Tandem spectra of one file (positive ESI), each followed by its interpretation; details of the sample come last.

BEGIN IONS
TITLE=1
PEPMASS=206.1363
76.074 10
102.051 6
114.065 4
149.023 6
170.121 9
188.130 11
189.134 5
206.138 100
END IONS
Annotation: Ion formula C9H20NO4+; adduct and structure open. This scan alone may not settle the call. Eluted at 6.4 min.

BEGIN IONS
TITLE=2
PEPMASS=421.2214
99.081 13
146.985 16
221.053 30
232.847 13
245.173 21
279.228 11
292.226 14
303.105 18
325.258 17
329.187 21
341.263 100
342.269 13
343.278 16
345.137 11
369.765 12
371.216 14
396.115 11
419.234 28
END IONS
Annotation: Best ion formula, uncertain: C18H38NaO7S+. This scan alone may not settle the call. Eluted at 6.2 min.

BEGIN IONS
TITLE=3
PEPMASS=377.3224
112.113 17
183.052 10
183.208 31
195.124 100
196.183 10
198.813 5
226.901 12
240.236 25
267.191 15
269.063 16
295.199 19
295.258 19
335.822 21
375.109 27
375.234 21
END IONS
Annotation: Best ion formula, uncertain: C21H45O5+. This scan alone may not settle the call. Much of the strong signal is not assigned to this ion. Eluted at 7.1 min.

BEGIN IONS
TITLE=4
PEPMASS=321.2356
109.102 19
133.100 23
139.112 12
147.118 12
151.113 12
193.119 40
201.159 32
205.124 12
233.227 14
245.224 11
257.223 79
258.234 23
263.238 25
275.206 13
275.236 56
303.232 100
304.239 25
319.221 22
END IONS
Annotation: Low-mass fragments fit 109.102 C8H13+. Eluted at 6.3 min.

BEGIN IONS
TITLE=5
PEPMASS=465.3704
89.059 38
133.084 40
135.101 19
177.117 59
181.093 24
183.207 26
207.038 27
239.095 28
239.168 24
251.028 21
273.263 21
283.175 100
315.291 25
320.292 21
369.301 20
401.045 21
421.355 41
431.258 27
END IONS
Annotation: Low-mass fragments fit 135.101 C6H15O3+, 89.059 C4H9O2+. Eluted at 7.1 min.

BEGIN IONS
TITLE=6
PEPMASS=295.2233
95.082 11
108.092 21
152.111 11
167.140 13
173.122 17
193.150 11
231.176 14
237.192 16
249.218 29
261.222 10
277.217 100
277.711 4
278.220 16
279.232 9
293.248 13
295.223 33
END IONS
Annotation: Ion formula C18H31O3+; adduct and structure open. This scan alone may not settle the call. Eluted at 6.2 min.
Peak assignments: 231.176 C16H23O+ loss of C2H8O2; 249.218 C17H29O+ loss of CH2O2; 277.217 C18H29O2+ loss of H2O

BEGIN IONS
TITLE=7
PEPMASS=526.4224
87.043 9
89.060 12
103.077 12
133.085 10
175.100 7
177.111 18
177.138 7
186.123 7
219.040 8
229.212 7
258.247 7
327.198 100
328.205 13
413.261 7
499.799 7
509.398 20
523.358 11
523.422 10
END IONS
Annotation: Neutral losses: NH3 to 509.398. Low-mass fragments fit 103.077 C5H11O2+, 89.060 C4H9O2+, 87.043 C4H7O2+. Eluted at 7.0 min.

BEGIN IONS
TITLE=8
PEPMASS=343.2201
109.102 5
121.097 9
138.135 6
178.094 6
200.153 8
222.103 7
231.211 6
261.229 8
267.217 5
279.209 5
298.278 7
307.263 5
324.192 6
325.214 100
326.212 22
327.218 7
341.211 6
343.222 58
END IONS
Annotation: Likely formula C20H32O3 ([M+Na]+, ion C20H32NaO3+). This scan alone may not settle the call. Eluted at 6.2 min.
Peak assignments: 109.102 C8H13+; 231.211 C17H27+; 325.214 C20H30NaO2+ loss of H2O; 343.222 C20H32NaO3+ precursor

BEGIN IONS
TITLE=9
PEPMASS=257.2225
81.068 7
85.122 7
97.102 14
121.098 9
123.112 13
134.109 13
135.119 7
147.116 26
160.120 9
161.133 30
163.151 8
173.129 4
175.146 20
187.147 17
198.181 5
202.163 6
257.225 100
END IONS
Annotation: Low-mass fragments fit 97.102 C7H13+. Ranked ion formulas (unconfirmed): C14H29N2O2+ 0.31. Eluted at 7.0 min.

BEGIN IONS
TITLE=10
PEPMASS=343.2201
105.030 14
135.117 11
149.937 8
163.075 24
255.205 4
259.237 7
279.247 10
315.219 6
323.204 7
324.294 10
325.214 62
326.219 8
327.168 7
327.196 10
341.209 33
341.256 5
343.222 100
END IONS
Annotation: Best ion formula, uncertain: C20H32NaO3+. This scan alone may not settle the call. Eluted at 6.2 min.
Peak assignments: 105.030 C5H6NaO+; 135.117 C10H15+; 163.075 C10H11O2+; 325.214 C20H30NaO2+ loss of H2O; 327.196 C19H28NaO3+ loss of CH4; 343.222 C20H32NaO3+ precursor

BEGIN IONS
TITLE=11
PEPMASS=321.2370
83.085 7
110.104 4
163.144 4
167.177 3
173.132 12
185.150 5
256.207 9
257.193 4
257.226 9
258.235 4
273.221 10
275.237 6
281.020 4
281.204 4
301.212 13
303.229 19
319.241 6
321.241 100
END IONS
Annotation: Best ion formula, uncertain: C20H31O3+. The selected precursor is its M+2 isotope peak. Eluted at 6.2 min.

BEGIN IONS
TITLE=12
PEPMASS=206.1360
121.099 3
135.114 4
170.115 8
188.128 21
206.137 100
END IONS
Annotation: [M+H]+ of C9H19NO4; best candidate, uncertain: Dexpanthenol, CC(C)(CO)C(O)C(=O)NCCCO. This scan alone may not settle the call. Eluted at 6.3 min.
Structure candidates for C9H19NO4 [M+H]+, most likely first: Dexpanthenol, CC(C)(CO)C(O)C(=O)NCCCO 0.55; CC(O)CNC(=O)C(O)C(C)(C)CO (in silico) 0.05; not listed 0.40
Peak assignments: 188.128 C9H18NO3+ loss of H2O; 206.137 C9H20NO4+ precursor

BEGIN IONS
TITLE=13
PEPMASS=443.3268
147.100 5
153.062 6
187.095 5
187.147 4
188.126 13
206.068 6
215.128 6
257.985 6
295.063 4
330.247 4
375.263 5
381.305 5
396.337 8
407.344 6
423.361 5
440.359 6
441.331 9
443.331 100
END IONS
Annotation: Neutral losses: C5H8 to 375.263. Eluted at 7.1 min.

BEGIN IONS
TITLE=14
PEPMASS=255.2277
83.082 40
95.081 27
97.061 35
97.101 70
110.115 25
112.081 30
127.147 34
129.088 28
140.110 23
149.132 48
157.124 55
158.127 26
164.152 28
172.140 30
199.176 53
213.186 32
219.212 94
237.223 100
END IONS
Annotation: Unknown. Eluted at 7.2 min.

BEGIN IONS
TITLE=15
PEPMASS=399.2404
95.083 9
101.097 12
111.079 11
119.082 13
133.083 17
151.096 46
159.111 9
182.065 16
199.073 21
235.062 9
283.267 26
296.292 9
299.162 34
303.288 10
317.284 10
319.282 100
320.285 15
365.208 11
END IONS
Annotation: Best ion formula, uncertain: C18H39O7S+. Eluted at 6.2 min.
Structure candidates for C18H38O7S [M+H]+, most likely first: 2-[2-(2-dodecoxyethoxy)ethoxy]ethyl hydrogen sulfate, CCCCCCCCCCCCOCCOCCOCCOS(=O)(=O)O 0.39; 8,10,18-trihydroxyoctadecan-9-yl hydrogen sulfate, CCCCCCCC(O)C(OS(=O)(=O)O)C(O)CCCCCCCCO 0.03; not listed 0.58
Peak assignments: 101.097 C6H13O+; 111.079 C7H11O+; 151.096 C6H15O4+; 303.288 C18H39O3+ loss of O4S; 319.282 C18H39O4+ loss of SO3

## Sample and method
Species: Homo sapiens
Mass spectrometer: maXis
Study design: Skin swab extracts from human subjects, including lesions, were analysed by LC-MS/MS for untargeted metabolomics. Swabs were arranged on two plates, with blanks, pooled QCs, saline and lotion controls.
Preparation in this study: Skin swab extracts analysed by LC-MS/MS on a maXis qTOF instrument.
Sample: material: skin swab extract
Project: skin swabs
Accession: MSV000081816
